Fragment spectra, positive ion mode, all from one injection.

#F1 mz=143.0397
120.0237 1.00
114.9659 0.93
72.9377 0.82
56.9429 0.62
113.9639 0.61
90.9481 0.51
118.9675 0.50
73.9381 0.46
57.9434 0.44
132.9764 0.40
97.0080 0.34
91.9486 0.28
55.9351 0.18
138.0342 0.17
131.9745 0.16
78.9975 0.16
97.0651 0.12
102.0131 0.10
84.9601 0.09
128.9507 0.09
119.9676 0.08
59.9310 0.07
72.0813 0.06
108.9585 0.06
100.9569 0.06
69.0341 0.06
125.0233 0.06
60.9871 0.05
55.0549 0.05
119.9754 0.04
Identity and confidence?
Low-mass fragments fit 97.0651 C6H9O+, 69.0341 C4H5O+, 55.0549 C4H7+. Retention 0.5 min.

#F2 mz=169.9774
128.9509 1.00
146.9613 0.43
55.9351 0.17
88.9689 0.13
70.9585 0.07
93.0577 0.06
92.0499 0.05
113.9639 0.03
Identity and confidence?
Reads as inorganic or metal-containing ion. Estimated probability 0.80. Retention 0.5 min.

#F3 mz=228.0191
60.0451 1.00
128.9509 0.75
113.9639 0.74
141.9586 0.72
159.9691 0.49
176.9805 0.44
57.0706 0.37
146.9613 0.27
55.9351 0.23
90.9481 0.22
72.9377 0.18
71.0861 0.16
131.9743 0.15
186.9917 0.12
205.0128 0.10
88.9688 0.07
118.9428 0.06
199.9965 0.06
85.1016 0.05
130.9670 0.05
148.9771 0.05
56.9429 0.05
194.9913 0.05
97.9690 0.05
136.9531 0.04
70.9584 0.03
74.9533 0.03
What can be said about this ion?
Reads as inorganic or metal-containing ion. Estimated probability 0.80. Retention 0.5 min.

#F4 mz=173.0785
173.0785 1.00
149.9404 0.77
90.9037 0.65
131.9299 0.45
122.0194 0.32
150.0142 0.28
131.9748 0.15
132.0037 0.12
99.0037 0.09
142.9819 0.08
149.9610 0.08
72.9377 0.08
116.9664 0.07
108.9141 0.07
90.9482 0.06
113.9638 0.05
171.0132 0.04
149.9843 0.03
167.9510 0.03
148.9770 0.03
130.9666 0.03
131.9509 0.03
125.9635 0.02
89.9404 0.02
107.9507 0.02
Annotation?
Reads as inorganic or metal-containing ion. This scan alone may not settle the call. Estimated probability 0.78. Retention 0.6 min.

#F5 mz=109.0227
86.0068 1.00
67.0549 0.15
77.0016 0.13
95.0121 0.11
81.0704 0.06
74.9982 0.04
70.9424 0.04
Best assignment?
No annotation. Retention 0.6 min.

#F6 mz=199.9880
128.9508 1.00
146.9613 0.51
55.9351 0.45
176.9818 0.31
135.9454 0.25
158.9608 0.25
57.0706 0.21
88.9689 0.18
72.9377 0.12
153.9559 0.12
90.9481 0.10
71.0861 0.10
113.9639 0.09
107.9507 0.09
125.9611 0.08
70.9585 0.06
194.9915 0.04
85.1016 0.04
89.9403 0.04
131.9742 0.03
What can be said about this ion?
Reads as inorganic or metal-containing ion. Estimated probability 0.80. Retention 0.6 min.

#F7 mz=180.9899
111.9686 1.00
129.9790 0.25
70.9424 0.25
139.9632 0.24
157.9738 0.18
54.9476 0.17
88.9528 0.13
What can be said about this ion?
Reads as inorganic or metal-containing ion. Estimated probability 0.80. Retention 0.6 min.

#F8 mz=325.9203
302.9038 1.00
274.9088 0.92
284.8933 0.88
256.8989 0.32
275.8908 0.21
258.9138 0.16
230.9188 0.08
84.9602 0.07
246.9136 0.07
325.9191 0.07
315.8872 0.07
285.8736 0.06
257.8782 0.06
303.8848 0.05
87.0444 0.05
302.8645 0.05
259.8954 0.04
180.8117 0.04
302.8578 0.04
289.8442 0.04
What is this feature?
Reads as inorganic or metal-containing ion. Estimated probability 0.80. Retention 0.6 min.

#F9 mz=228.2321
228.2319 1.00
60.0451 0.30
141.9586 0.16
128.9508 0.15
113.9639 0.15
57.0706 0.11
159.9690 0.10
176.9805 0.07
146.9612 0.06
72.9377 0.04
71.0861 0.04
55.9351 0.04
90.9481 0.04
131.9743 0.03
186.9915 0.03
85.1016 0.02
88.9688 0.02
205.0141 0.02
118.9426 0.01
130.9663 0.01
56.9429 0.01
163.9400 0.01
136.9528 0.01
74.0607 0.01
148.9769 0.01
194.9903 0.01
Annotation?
Best ion formula, uncertain: C14H30NO+. Retention 0.6 min.

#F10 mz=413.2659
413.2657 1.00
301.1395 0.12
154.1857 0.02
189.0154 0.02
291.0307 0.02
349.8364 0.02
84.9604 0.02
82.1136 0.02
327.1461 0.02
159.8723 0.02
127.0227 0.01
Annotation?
Best ion formula, uncertain: C24H38NaO4+. Retention 0.6 min.

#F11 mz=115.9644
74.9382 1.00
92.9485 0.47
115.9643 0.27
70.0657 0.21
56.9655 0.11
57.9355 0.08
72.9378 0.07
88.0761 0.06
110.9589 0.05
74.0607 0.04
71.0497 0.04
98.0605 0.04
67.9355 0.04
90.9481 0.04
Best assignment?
Probably not a sample metabolite as such: nickel adduct ion, NiC2H4NO+. Estimated probability 0.82. Retention 0.6 min.

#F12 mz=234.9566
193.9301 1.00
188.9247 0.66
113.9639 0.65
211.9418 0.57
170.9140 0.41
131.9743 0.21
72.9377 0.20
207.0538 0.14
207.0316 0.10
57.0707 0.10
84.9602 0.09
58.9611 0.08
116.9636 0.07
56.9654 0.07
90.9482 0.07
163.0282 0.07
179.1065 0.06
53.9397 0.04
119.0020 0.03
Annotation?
Reads as inorganic or metal-containing ion. Estimated probability 0.80. Retention 0.6 min.

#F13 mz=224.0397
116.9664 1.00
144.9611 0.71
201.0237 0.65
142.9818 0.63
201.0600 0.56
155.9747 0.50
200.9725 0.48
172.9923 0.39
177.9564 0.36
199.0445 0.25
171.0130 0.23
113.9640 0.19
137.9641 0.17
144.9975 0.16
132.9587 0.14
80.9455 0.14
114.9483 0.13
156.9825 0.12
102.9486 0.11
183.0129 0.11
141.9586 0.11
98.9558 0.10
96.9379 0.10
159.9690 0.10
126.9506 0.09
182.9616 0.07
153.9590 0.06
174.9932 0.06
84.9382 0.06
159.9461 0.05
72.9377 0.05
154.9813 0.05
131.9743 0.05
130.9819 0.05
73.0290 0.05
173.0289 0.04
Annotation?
Reads as inorganic or metal-containing ion. This scan alone may not settle the call. Estimated probability 0.78. Retention 0.6 min.

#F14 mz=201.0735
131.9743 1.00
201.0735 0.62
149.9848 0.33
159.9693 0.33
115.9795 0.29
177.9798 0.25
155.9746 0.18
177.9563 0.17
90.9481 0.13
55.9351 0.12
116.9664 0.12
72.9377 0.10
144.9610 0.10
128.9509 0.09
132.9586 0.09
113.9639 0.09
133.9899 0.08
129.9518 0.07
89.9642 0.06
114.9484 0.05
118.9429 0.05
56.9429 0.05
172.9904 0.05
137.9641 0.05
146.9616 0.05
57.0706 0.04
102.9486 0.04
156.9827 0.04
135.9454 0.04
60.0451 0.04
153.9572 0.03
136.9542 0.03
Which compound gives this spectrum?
Reads as inorganic or metal-containing ion. Estimated probability 0.80. Retention 0.7 min.

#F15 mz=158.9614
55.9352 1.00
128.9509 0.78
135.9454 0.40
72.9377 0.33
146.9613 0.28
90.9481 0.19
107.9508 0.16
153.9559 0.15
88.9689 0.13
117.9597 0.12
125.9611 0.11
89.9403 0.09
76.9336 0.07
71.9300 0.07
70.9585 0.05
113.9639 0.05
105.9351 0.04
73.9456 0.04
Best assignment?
Reads as inorganic or metal-containing ion. Estimated probability 0.80. Retention 0.7 min.

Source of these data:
MS platform: Q Exactive
Run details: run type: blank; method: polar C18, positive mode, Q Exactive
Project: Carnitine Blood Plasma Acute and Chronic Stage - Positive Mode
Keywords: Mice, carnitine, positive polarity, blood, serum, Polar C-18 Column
